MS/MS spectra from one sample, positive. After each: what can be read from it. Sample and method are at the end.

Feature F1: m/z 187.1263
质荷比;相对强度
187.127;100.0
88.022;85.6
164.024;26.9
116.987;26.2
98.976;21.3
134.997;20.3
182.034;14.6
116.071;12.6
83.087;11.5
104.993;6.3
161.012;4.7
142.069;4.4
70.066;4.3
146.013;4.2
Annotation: Fragments with one fitting formula: 83.087 C6H11+, 70.066 C4H8N+. No confident formula. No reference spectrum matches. Retention 11.1 min.

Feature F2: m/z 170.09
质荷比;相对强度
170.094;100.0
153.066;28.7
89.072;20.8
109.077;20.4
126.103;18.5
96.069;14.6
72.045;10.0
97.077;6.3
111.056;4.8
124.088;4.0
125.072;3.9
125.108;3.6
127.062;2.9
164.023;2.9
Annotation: Fragments with one fitting formula: 97.077 C5H9N2+, 89.072 C3H9N2O+, 72.045 C3H6NO+. No confident formula. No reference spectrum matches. Retention 11.1 min.

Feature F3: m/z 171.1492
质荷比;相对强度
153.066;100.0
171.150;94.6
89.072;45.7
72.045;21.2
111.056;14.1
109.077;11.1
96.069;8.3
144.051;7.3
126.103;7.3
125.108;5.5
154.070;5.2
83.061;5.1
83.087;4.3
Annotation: Fragments with one fitting formula: 126.103 C6H12N3+, 125.108 C7H13N2+, 89.072 C3H9N2O+, 83.061 C4H7N2+, 72.045 C3H6NO+. No confident formula. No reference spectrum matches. Retention 11.1 min.

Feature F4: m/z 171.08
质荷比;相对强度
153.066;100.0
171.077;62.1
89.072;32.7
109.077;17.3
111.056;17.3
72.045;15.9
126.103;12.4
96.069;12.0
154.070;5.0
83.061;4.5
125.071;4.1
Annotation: No confident formula. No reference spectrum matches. Retention 11.1 min.

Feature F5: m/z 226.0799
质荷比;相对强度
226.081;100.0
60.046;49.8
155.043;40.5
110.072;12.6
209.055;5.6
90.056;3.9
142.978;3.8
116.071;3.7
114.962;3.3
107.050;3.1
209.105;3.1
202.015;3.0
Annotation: Fragments with one fitting formula: 116.071 C5H10NO2+, 90.056 C3H8NO2+. No confident formula. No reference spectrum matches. Retention 11.1 min.

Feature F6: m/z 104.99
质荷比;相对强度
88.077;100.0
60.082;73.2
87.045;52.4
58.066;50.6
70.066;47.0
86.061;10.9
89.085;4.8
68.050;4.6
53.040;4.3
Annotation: No confident formula. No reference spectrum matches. Retention 11.2 min.

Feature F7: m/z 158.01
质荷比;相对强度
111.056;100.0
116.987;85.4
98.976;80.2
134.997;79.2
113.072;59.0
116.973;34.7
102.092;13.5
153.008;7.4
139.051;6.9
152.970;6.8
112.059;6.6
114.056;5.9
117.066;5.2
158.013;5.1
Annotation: Reads as inorganic or metal-containing ion. A better scan would help confirm this. Confidence 0.78. Retention 11.2 min.

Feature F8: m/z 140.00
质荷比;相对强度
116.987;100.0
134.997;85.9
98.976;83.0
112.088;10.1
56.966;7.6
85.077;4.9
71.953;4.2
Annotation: Reads as inorganic or metal-containing ion. Confidence 0.80. Retention 11.2 min.

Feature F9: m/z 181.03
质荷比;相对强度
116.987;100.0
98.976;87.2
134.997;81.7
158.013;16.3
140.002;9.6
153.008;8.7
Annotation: Probably not a sample metabolite as such: calcium adduct ion, CaC9H10Na+. Confidence 0.95. Retention 11.3 min.

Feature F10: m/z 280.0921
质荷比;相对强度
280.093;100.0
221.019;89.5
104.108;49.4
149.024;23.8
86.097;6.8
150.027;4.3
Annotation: Fragments with one fitting formula: 86.097 C5H12N+. No confident formula. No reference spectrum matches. Retention 11.3 min.

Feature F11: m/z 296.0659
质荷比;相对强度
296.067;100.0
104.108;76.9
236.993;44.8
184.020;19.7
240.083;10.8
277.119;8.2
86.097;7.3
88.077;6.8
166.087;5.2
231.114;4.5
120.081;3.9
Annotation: Fragments with one fitting formula: 104.108 C5H14NO+, 88.077 C4H10NO+, 86.097 C5H12N+. No confident formula. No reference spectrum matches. Retention 11.4 min.

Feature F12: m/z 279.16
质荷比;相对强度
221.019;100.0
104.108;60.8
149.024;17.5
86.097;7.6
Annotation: Fragments with one fitting formula: 104.108 C5H14NO+, 86.097 C5H12N+. No confident formula. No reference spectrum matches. Retention 11.5 min.

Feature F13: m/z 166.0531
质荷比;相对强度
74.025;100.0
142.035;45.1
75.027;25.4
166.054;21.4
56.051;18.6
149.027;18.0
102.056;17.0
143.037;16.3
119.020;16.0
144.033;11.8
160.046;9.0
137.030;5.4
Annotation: Fragments with one fitting formula: 102.056 C4H8NO2+, 74.025 C2H4NO2+. No confident formula. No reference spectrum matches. Retention 11.5 min.

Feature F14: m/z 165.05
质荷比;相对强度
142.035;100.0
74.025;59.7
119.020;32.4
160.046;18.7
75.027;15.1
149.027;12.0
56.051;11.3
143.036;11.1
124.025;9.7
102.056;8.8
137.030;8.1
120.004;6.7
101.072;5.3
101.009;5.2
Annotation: Probably not a sample metabolite as such: magnesium adduct ion, MgC6H9N2O2+. A better scan would help confirm this. Confidence 0.91. Retention 11.5 min.

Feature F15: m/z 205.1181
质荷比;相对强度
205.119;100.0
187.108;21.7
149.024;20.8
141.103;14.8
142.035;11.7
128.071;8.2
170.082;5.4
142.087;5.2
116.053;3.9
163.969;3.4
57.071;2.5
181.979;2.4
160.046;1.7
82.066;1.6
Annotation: Fragments with one fitting formula: 128.071 C6H10NO2+, 82.066 C5H8N+, 57.071 C4H9+. No confident formula. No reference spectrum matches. Retention 11.5 min.

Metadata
Organism or sample type: Avena barbata
Instrument: Q Exactive
Preparation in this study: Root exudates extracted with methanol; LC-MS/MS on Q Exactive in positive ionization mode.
Sample metadata: material: root exudate; extract: methanol; method: positive mode, MS/MS, Q Exactive; setting: hydroponic culture; time: 6 weeks
Title: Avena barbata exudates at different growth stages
